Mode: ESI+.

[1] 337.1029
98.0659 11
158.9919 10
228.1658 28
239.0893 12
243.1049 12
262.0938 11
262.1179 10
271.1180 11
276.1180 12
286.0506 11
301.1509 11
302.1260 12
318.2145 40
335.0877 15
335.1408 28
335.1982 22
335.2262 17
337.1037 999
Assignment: Tentative composition C18H18NaO5+. This ion alone may not settle the call. Retention time: 178 s.

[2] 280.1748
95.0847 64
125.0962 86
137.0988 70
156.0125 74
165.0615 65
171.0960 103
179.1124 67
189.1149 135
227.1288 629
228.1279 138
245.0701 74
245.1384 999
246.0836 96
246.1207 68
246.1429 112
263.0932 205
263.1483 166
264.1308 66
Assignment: Tentatively the lipid MG 9:1;O2 (C12H22O6, [M+NH4]+). Retention time: 180 s.
Peak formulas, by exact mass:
- 263.1483 = C12H23O6+ loss of NH3
- 245.1384 = C12H21O5+ loss of H2O + NH3
- 227.1288 = C12H19O4+ loss of 2 H2O + NH3
- 125.0962 = C8H13O+
- 95.0847 = C7H11+

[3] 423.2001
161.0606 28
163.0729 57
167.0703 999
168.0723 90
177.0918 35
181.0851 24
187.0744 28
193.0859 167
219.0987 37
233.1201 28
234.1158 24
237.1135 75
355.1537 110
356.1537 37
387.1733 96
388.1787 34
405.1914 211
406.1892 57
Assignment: Tentatively 5,5'-Dimethoxysecoisolariciresinol, COc1cc(CC(CO)C(CO)Cc2cc(OC)c(O)c(OC)c2)cc(OC)c1O (C22H30O8, [M+H]+). Retention time: 181 s.
Peak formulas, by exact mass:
- 405.1914 = C22H29O7+ loss of H2O
- 355.1537 = C21H23O5+ loss of CH8O3
- 237.1135 = C13H17O4+
- 193.0859 = C11H13O3+
- 167.0703 = C9H11O3+
Possible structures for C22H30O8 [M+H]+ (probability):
- 5,5'-Dimethoxysecoisolariciresinol, COc1cc(CC(CO)C(CO)Cc2cc(OC)c(O)c(OC)c2)cc(OC)c1O: 0.56
- none of these: 0.44

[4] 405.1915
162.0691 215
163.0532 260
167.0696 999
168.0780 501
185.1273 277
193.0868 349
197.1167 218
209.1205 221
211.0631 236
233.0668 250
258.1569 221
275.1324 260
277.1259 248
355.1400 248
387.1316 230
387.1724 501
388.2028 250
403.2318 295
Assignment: Ion formula C22H29O7+; adduct and structure open. This scan alone may not settle the call. Retention time: 181 s.

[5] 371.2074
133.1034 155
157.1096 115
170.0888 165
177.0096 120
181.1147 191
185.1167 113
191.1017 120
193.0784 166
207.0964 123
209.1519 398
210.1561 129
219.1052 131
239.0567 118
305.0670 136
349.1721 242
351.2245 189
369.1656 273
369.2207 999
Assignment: Tentative composition C19H31O7+. This scan alone may not settle the call. Much of the strong signal is not assigned to this ion. Retention time: 182 s.

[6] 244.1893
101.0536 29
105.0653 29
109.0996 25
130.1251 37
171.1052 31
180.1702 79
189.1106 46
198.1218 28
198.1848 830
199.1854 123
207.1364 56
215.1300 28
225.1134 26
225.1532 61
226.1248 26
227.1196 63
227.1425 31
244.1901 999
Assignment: Likely formula C13H25NO3 ([M+H]+, ion C13H26NO3+). This scan alone may not settle the call. Retention time: 182 s.
Peak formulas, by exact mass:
- 244.1901 = precursor
- 198.1848 = C12H24NO+ loss of CH2O2

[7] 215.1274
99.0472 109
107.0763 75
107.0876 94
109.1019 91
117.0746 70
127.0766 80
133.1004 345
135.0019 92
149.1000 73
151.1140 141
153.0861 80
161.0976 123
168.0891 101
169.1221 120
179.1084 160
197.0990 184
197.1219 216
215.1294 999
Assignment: Tentative composition C11H19O4+. Retention time: 182 s.

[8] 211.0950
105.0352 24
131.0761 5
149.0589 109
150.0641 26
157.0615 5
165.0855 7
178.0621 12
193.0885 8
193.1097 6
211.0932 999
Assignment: Ranked ion formulas (unconfirmed): C11H15O4+, score 0.64. Top candidate: [M+H]+ of C11H14O4. If C11H15O4+: peaks explained: 149.0589 C9H9O2+, 105.0352 C7H5O+. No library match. Retention time: 184 s.

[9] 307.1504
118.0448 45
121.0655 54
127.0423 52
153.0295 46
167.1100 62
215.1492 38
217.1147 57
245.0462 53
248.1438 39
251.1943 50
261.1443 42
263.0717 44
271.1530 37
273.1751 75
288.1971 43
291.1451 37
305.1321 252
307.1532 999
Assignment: Neutral losses: CH2O2 to 261.1443. Ranked ion formulas (unconfirmed): C12H23N2O7+, score 0.27. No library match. Retention time: 184 s.

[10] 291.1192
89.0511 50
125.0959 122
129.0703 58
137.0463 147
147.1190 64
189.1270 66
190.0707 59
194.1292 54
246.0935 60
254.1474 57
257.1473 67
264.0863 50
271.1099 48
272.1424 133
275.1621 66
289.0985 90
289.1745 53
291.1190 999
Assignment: Fragments with one fitting formula: 129.0703 C10H9+. No confident formula. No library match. Retention time: 184 s.

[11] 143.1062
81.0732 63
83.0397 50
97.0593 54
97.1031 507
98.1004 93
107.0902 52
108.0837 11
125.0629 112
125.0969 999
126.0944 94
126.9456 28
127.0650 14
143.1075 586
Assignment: Likely formula C8H14O2 ([M+H]+, ion C8H15O2+). This scan alone may not settle the call. Retention time: 186 s.
Peak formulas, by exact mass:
- 143.1075 = precursor
- 125.0969 = C8H13O+ loss of H2O
Possible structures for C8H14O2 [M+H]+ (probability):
- gamma-Octanolactone, CCCCC1CCC(=O)O1: 0.09
- 3,6-Octanedione, CCC(=O)CCC(=O)CC: 0.04
- 6-methylheptane-2,5-dione, CC(=O)CCC(=O)C(C)C: 0.03
- 3-methylheptane-2,6-dione, CC(=O)CCC(C)C(C)=O: 0.03
- 2,5-Octanedione, CCCC(=O)CCC(C)=O: 0.03
- none of these: 0.78

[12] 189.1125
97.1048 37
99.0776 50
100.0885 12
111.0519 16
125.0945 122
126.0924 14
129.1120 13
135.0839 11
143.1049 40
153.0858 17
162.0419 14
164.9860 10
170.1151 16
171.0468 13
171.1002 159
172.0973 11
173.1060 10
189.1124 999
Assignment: Likely formula C9H16O4 ([M+H]+, ion C9H17O4+). Retention time: 188 s.
Peak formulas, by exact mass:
- 189.1124 = precursor
- 171.1002 = C9H15O3+ loss of H2O
- 125.0945 = C8H13O+ loss of CH2O2 + H2O
Possible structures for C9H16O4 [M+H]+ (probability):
- Azelaic acid, O=C(O)CCCCCCCC(=O)O: 0.24
- none of these: 0.76

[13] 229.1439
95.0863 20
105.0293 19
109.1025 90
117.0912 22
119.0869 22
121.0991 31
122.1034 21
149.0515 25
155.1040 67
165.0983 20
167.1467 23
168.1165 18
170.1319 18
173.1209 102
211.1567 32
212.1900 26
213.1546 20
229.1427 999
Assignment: Fragments with one fitting formula: 109.1025 C8H13+, 95.0863 C7H11+. No confident formula. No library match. Retention time: 188 s.

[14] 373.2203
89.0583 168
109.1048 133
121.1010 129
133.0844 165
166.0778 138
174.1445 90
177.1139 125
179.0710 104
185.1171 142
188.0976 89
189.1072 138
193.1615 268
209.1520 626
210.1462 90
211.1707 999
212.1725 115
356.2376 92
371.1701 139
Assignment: Likely formula C19H32O7 ([M+H]+, ion C19H33O7+). This scan alone may not settle the call. Retention time: 188 s.
Peak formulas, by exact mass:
- 211.1707 = C13H23O2+
- 209.1520 = C13H21O2+
- 185.1171 = C10H17O3+
- 179.0710 = C10H11O3+
- 177.1139 = C8H17O4+
- 133.0844 = C6H13O3+
- 121.1010 = C9H13+
- 89.0583 = C4H9O2+

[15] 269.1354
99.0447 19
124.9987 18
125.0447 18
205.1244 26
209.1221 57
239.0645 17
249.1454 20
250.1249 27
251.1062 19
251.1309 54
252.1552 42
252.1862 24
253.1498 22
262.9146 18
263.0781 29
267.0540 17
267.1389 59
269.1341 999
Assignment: No confident formula. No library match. Retention time: 189 s.

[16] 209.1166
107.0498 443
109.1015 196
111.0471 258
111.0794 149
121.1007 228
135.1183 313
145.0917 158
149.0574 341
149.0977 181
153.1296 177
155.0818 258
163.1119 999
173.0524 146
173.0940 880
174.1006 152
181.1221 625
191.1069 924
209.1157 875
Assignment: Ion formula C12H17O3+; adduct and structure open. This scan alone may not settle the call. Retention time: 190 s.
Peak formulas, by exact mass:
- 209.1157 = precursor
- 191.1069 = C12H15O2+ loss of H2O
- 181.1221 = C11H17O2+ loss of CO
- 163.1119 = C11H15O+ loss of CH2O2
- 149.0977 = C10H13O+ loss of C2H4O2
- 135.1183 = C10H15+ loss of C2H2O3
- 121.1007 = C9H13+ loss of C3H4O3
- 111.0794 = C7H11O+ loss of C5H6O2
- 109.1015 = C8H13+
- 107.0498 = C7H7O+

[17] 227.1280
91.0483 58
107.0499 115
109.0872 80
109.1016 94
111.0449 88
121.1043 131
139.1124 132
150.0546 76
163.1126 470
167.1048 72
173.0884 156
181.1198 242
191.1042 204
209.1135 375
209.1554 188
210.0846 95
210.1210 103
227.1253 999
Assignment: Neutral losses: CH2O2 + H2O to 163.1126. Fragments with one fitting formula: 109.1016 C8H13+. No confident formula. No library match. Retention time: 191 s.

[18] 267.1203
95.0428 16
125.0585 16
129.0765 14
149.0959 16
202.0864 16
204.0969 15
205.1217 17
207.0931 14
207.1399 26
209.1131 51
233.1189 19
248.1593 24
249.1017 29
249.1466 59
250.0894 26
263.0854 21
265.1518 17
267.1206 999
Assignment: Tentative composition C12H20NaO5+. This ion alone may not settle the call. Retention time: 191 s.

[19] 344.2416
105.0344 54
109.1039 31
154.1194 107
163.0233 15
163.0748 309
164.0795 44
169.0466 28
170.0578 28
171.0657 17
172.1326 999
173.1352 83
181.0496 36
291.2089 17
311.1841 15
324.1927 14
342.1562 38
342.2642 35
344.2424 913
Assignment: Tentative composition C18H34NO5+. The call may need more than this one scan. Retention time: 192 s.
Peak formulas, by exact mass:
- 344.2424 = precursor
- 172.1326 = C9H18NO2+
- 163.0748 = C10H11O2+
- 105.0344 = C7H5O+

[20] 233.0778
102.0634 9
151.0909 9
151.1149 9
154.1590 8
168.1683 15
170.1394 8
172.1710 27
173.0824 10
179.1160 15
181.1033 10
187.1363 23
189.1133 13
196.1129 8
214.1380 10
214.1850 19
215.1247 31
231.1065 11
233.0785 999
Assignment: Ion formula C11H14NaO4+; adduct and structure open. This ion alone may not settle the call. Retention time: 193 s.

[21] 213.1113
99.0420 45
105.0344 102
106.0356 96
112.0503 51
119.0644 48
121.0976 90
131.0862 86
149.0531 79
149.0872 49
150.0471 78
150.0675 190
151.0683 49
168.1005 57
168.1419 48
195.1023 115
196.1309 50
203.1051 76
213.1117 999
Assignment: Tentative composition C11H17O4+. Retention time: 194 s.

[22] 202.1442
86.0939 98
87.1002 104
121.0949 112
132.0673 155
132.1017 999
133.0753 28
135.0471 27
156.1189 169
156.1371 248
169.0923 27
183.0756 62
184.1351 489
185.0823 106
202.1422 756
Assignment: Likely formula C10H19NO3 ([M+H]+, ion C10H20NO3+). Class: Carboxylic acids and derivatives. Retention time: 196 s.
Peak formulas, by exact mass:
- 202.1422 = precursor
- 184.1351 = C10H18NO2+ loss of H2O
- 156.1371 = C9H18NO+ loss of CH2O2
- 132.1017 = C6H14NO2+ loss of C4H6O
- 132.0673 = C5H10NO3+ loss of C5H10
Possible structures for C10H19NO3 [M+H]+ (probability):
- 3-methyl-2-(2-methylpropanoylamino)pentanoic acid, CCC(C)C(NC(=O)C(C)C)C(=O)O: 0.06
- C4:0 N-Acyl Leucine, CCCC(=O)NC(CC(C)C)C(=O)O: 0.04
- none of these: 0.90

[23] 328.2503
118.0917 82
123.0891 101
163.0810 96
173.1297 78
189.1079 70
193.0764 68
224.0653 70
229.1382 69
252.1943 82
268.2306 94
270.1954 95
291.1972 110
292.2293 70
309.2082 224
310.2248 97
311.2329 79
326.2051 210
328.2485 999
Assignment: Neutral losses: 2 H2O to 292.2293, C2H4O2 to 268.2306. No confident formula. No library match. Retention time: 196 s.

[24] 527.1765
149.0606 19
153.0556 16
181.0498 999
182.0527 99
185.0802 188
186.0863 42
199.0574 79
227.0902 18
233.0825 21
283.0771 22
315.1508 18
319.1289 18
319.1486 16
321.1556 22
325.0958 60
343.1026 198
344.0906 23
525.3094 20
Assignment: Tentatively COc1cc(C(=O)OCC2OC(Oc3cc(OC)c(OC)c(OC)c3)C(O)C(O)C2O)cc(OC)c1O or a related isomer (C24H30O13, [M+H]+). Retention time: 197 s.
Peak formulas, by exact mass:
- 343.1026 = C15H19O9+
- 185.0802 = C9H13O4+
- 181.0498 = C9H9O4+
Possible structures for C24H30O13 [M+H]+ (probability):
- COc1cc(C(=O)OCC2OC(Oc3cc(OC)c(OC)c(OC)c3)C(O)C(O)C2O)cc(OC)c1O: 0.12
- COc1cc(OC)c(OC2OC(COC(=O)c3cc(OC)c(O)c(OC)c3)C(O)C(O)C2O)c(OC)c1 (in silico): 0.04
- none of these: 0.84

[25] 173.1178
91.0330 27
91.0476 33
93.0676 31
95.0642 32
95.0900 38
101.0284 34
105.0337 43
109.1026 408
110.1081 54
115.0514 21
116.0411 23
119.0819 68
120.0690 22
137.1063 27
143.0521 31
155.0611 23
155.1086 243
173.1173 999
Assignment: Likely formula C9H16O3 ([M+H]+, ion C9H17O3+). This scan alone may not settle the call. Retention time: 200 s.
Peak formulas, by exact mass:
- 173.1173 = precursor
- 109.1026 = C8H13+ loss of CH2O2 + H2O

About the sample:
Source: Homo sapiens
MS platform: maXis
Preparation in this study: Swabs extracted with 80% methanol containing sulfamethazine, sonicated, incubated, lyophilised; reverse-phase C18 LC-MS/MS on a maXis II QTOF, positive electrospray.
Material: skin swab
Extract: 80% methanol
Treatment: decomposition of donor body outdoors
Method: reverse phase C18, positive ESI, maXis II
Clinical group: deceased
Data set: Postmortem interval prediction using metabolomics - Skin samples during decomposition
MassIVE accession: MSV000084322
